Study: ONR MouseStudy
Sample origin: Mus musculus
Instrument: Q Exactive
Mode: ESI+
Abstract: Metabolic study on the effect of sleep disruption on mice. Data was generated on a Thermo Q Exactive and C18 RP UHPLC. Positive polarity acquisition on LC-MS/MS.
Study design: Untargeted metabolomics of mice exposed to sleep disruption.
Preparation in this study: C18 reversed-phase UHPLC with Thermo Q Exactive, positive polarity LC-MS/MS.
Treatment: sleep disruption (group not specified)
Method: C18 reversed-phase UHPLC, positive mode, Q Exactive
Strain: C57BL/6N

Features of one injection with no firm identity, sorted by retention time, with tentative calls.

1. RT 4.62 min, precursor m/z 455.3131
140.0681;100.0%, 165.0911;81.6% C10H13O2+, 205.1225;32.4% C13H17O2+, 95.0855;27.6% C7H11+, 121.1012;27.5% C9H13+, 109.1013;25.0% C8H13+, 107.0855;24.5% C8H11+, 133.1013;21.5% C10H13+, 159.1170;20.4% C12H15+, 147.1166;19.8% C11H15+, 119.0855;19.1% C9H11+, 149.1326;17.9% C11H17+, 173.1325;16.9% C13H17+, 81.0701;16.9% C6H9+
Result: Tentative composition C29H43O4+.

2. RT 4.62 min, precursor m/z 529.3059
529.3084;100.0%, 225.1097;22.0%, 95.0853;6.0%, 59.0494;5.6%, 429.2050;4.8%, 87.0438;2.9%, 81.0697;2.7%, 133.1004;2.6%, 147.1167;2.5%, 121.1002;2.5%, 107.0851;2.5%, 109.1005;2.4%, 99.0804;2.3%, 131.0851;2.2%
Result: Small ions: 147.1167 C11H15+, 133.1004 C10H13+, 131.0851 C10H11+, 109.1005 C8H13+, 107.0851 C8H11+, 99.0804 C6H11O+, 95.0853 C7H11+, 87.0438 C4H7O2+, 81.0697 C6H9+, 59.0494 C3H7O+. Formula: undetermined. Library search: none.

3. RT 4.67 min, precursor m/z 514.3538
514.3506;100.0% C31H48NO5+ (precursor), 95.0855;70.4% C7H11+, 437.3051;49.3% C29H41O3+ (C2H7NO2 lost), 175.1481;45.0% C13H19+, 159.1169;39.9% C12H15+, 187.1479;38.9% C14H19+, 163.1481;38.5% C12H19+, 173.1326;37.2% C13H17+, 289.1792;37.2% C18H25O3+, 455.3151;37.2% C29H43O4+ (C2H5NO lost), 189.1637;36.0% C14H21+, 121.1012;33.1% C9H13+, 161.1324;33.1% C12H17+, 107.0855;32.6% C8H11+
Result: Tentative composition C31H48NO5+. This scan alone may not settle the call.

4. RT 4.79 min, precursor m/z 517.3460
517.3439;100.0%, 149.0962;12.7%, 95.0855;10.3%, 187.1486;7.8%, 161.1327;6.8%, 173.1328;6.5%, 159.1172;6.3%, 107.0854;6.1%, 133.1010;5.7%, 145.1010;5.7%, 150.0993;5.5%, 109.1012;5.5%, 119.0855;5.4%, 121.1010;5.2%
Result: Small ions: 173.1328 C13H17+, 161.1327 C12H17+, 159.1172 C12H15+, 149.0962 C10H13O+, 145.1010 C11H13+, 133.1010 C10H13+, 121.1010 C9H13+, 119.0855 C9H11+, 109.1012 C8H13+, 107.0854 C8H11+, 95.0855 C7H11+. Ranked ion formulas (unconfirmed): C30H49N2O3S+ (score 0.22, explains 100%). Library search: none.
